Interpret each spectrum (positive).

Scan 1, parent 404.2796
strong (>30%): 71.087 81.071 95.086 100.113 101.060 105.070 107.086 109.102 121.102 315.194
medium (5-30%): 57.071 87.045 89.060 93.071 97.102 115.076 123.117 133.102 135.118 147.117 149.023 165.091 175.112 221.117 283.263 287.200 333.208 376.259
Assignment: Ion formula C24H38NO4+; adduct and structure open. Retention time: 15.1 min.
Annotated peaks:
333.208: C20H29O4+
287.200: C19H27O2+
283.263: C18H35O2+
221.117: C13H17O3+
175.112: C12H15O+
165.091: C10H13O2+
149.023: C8H5O3+
147.117: C11H15+
135.118: C10H15+
133.102: C10H13+
123.117: C9H15+
121.102: C9H13+
115.076: C6H11O2+
109.102: C8H13+
107.086: C8H11+
105.070: C8H9+
101.060: C5H9O2+
97.102: C7H13+
95.086: C7H11+
93.071: C7H9+
87.045: C4H7O2+
81.071: C6H9+
71.087: C5H11+
57.071: C4H9+

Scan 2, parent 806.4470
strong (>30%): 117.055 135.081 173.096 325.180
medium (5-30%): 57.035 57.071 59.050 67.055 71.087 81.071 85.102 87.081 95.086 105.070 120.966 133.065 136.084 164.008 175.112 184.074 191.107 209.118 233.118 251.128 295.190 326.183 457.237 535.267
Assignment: By mass alone: 135.081 C9H11O+, 117.055 C5H9O3+, 105.070 C8H9+, 95.086 C7H11+, 87.081 C5H11O+, 85.102 C6H13+, 81.071 C6H9+, 67.055 C5H7+. Retention time: 14.5 min.

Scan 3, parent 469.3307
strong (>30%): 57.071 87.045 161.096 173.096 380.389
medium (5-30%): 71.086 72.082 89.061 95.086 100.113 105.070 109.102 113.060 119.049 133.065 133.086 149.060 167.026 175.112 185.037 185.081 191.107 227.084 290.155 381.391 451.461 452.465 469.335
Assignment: Ion formula probably C30H45O4+. Retention time: 14.7 min.
Annotated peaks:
469.335: C30H45O4+ precursor
191.107: C12H15O2+
185.081: C9H13O4+
175.112: C12H15O+
173.096: C12H13O+
161.096: C11H13O+
149.060: C9H9O2+
133.065: C9H9O+
119.049: C8H7O+
113.060: C6H9O2+
109.102: C8H13+
105.070: C8H9+
95.086: C7H11+
87.045: C4H7O2+
71.086: C5H11+

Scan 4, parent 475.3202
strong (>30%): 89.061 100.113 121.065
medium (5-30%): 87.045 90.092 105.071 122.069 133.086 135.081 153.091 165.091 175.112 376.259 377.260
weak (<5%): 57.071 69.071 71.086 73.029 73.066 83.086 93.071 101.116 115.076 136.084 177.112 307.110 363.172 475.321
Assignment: By mass alone: 135.081 C9H11O+, 133.086 C6H13O3+, 121.065 C8H9O+, 105.071 C8H9+, 100.113 C6H14N+, 90.092 C4H12NO+, 89.061 C4H9O2+, 87.045 C4H7O2+. Ranked ion formulas (unconfirmed): C24H47N2O5S+, score 0.21. Retention time: 14.7 min.

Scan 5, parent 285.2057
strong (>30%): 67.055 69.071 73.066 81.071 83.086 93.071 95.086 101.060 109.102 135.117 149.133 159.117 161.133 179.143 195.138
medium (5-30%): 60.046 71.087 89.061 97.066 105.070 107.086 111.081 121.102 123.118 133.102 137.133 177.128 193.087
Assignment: C16H29O4+; most likely C16H28O4 as [M+H]+. No structure assigned. Retention time: 14.7 min.
Annotated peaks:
195.138: C12H19O2+
179.143: C12H19O+
149.133: C11H17+
137.133: C10H17+
135.117: C10H15+
133.102: C10H13+
123.118: C9H15+
121.102: C9H13+
111.081: C7H11O+
109.102: C8H13+
107.086: C8H11+
105.070: C8H9+
101.060: C5H9O2+
97.066: C6H9O+
95.086: C7H11+
93.071: C7H9+
83.086: C6H11+
81.071: C6H9+
73.066: C4H9O+
71.087: C5H11+
69.071: C5H9+
67.055: C5H7+
Ranked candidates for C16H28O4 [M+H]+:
1,6-dioxacyclooctadecane-7,18-dione, O=C1CCCCCCCCCCC(=O)OCCCCO1 0.07
3-methyl-1,5-dioxacycloheptadecane-6,17-dione, CC1COC(=O)CCCCCCCCCCC(=O)OC1 0.06
something else 0.87

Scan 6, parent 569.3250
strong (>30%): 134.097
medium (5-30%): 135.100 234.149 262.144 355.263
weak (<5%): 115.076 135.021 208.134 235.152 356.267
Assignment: Ion formula probably C32H45N2O7+. This ion alone may not settle the call. Retention time: 14.2 min.
Annotated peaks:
355.263: C24H35O2+
262.144: C15H20NO3+
234.149: C14H20NO2+
134.097: C9H12N+

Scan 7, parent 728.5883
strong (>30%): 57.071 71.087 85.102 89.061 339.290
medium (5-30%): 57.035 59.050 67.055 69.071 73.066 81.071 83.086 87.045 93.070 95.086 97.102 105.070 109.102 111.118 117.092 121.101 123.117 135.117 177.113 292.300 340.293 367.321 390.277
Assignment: Tentatively CCCCCCCCCCCCCCCCCCOCCOCCOCCOCCOCCOCCOCCOCCOCCOCCO or a related isomer (C38H78O11, [M+NH4]+). Retention time: 14.9 min.
Annotated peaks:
390.277: C24H38O4+•
367.321: C23H43O3+
339.290: C21H39O3+
292.300: C20H38N+
135.117: C10H15+
123.117: C9H15+
121.101: C9H13+
117.092: C6H13O2+
111.118: C8H15+
109.102: C8H13+
105.070: C8H9+
97.102: C7H13+
95.086: C7H11+
93.070: C7H9+
87.045: C4H7O2+
85.102: C6H13+
83.086: C6H11+
81.071: C6H9+
73.066: C4H9O+
71.087: C5H11+
69.071: C5H9+
67.055: C5H7+
59.050: C3H7O+
57.071: C4H9+
Ranked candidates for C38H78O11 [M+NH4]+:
CCCCCCCCCCCCCCCCCCOCCOCCOCCOCCOCCOCCOCCOCCOCCOCCO 0.17
something else 0.83

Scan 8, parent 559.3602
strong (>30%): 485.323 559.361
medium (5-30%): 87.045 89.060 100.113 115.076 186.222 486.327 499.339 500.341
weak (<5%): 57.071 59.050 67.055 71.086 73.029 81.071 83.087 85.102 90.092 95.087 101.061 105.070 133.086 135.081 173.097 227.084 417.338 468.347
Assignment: Ion formula probably C31H52NaO7+. Retention time: 14.6 min.
Annotated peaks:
559.361: C31H52NaO7+ precursor
499.339: C29H48NaO5+
485.323: C28H46NaO5+
417.338: C27H45O3+
115.076: C6H11O2+
101.061: C5H9O2+
95.087: C7H11+
87.045: C4H7O2+
81.071: C6H9+

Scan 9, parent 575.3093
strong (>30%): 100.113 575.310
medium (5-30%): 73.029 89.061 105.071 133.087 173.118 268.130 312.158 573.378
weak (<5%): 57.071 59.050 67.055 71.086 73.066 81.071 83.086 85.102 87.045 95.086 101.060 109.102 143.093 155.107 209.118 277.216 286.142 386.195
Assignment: By mass alone: 173.118 C9H17O3+, 133.087 C6H13O3+, 109.102 C8H13+, 105.071 C8H9+, 101.060 C5H9O2+, 100.113 C6H14N+, 95.086 C7H11+, 89.061 C4H9O2+, 87.045 C4H7O2+, 83.086 C6H11+, 81.071 C6H9+, 71.086 C5H11+. Retention time: 15.0 min.

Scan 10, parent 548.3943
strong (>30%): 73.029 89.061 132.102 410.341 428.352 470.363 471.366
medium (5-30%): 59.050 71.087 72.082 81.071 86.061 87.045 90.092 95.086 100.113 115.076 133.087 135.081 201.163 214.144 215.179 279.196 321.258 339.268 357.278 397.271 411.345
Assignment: Ion formula probably C32H54NO6+. Retention time: 14.6 min.
Annotated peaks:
470.363: C30H48NO3+
428.352: C28H46NO2+
410.341: C28H44NO+
339.268: C24H35O+
279.196: C17H27O3+
215.179: C16H23+
214.144: C11H20NO3+
135.081: C9H11O+
132.102: C6H14NO2+
115.076: C6H11O2+
100.113: C6H14N+
95.086: C7H11+
90.092: C4H12NO+
87.045: C4H7O2+
86.061: C4H8NO+
81.071: C6H9+
73.029: C3H5O2+
72.082: C4H10N+
71.087: C5H11+
59.050: C3H7O+

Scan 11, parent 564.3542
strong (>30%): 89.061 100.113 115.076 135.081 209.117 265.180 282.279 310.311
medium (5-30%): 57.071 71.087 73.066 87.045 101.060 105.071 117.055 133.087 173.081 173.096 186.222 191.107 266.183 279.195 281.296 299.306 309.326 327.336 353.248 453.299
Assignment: By mass alone: 135.081 C9H11O+, 133.087 C6H13O3+, 117.055 C5H9O3+, 115.076 C6H11O2+, 105.071 C8H9+, 101.060 C5H9O2+, 100.113 C6H14N+, 89.061 C4H9O2+, 87.045 C4H7O2+. Retention time: 14.2 min.

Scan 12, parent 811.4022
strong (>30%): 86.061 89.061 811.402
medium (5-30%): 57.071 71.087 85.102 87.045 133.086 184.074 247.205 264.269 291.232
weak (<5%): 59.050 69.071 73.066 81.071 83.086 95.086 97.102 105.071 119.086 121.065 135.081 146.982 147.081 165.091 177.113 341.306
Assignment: By mass alone: 135.081 C9H11O+, 133.086 C6H13O3+, 121.065 C8H9O+, 105.071 C8H9+, 97.102 C7H13+, 95.086 C7H11+, 89.061 C4H9O2+, 87.045 C4H7O2+, 86.061 C4H8NO+, 85.102 C6H13+, 83.086 C6H11+, 81.071 C6H9+. Retention time: 14.4 min.

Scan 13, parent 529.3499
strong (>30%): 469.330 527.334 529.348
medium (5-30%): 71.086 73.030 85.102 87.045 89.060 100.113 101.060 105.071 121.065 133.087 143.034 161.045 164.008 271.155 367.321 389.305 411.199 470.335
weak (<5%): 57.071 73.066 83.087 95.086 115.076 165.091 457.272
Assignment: Ion formula C30H50NaO6+; adduct and structure open. Retention time: 14.7 min.

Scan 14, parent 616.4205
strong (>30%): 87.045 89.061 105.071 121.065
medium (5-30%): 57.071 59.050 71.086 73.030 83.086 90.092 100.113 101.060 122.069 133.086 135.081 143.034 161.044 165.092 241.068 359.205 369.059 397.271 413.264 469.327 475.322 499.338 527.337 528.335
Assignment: By mass alone: 135.081 C9H11O+, 133.086 C6H13O3+, 121.065 C8H9O+, 105.071 C8H9+, 101.060 C5H9O2+, 100.113 C6H14N+, 90.092 C4H12NO+, 89.061 C4H9O2+, 87.045 C4H7O2+, 83.086 C6H11+, 71.086 C5H11+. Retention time: 14.7 min.

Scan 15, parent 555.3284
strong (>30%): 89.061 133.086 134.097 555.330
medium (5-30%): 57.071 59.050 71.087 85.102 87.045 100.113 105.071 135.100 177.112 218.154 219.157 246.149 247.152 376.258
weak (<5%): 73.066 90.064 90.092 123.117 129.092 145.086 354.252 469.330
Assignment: Ion formula probably C31H48NaO7+. This ion alone may not settle the call. Retention time: 15.0 min.
Annotated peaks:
555.330: C31H48NaO7+ precursor
145.086: C7H13O3+
129.092: C7H13O2+
105.071: C8H9+
87.045: C4H7O2+
85.102: C6H13+
71.087: C5H11+
57.071: C4H9+

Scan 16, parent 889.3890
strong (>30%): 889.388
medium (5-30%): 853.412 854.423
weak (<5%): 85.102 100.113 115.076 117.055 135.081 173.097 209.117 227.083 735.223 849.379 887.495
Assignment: By mass alone: 135.081 C9H11O+, 117.055 C5H9O3+, 115.076 C6H11O2+. Retention time: 14.1 min.

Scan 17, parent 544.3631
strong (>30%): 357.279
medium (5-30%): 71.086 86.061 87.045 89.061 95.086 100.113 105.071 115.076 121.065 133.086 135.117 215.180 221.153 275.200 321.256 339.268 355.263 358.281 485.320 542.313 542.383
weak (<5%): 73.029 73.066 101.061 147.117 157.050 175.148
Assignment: By mass alone: 135.117 C10H15+, 121.065 C8H9O+, 115.076 C6H11O2+, 105.071 C8H9+, 100.113 C6H14N+, 95.086 C7H11+, 89.061 C4H9O2+, 87.045 C4H7O2+, 86.061 C4H8NO+, 71.086 C5H11+. Retention time: 14.6 min.

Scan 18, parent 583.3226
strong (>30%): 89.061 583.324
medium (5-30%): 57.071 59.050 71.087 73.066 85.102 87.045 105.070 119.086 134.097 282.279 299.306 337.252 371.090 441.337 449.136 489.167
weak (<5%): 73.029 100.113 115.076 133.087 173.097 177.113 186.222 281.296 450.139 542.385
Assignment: By mass alone: 134.097 C9H12N+, 133.087 C6H13O3+, 119.086 C9H11+, 115.076 C6H11O2+, 105.070 C8H9+, 100.113 C6H14N+, 89.061 C4H9O2+, 87.045 C4H7O2+, 85.102 C6H13+, 73.029 C3H5O2+. Retention time: 15.0 min.

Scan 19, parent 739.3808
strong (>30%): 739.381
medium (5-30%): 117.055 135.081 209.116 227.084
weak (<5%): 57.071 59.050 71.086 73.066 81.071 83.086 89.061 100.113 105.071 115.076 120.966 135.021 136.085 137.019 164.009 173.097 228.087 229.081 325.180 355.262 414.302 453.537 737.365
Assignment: By mass alone: 135.081 C9H11O+, 117.055 C5H9O3+, 115.076 C6H11O2+, 105.071 C8H9+, 100.113 C6H14N+, 83.086 C6H11+, 81.071 C6H9+, 73.066 C4H9O+, 71.086 C5H11+. Retention time: 14.4 min.

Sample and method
Source: Fusarium fujikuroi
Mass spectrometer: Q Exactive
Study design: Fusarium fujikuroi was grown in high- or low-nitrogen ICI medium, with or without conditioned medium from Ralstonia solanacearum GMI1000 or its ralsolamycin-deficient ΔrmyA mutant. The study asks how the bacterial lipopeptide ralsolamycin changes fungal secondary metabolite production.
This injection: treatment: conditioned medium of R. solanacearum GMI1000 (ralsolamycin producer); material: culture extract; medium: low-nitrogen ICI medium (6 mM NH4NO3)
Dataset: Fusarium
Keywords: Co-Culture 10% ICI 100% ICI
MassIVE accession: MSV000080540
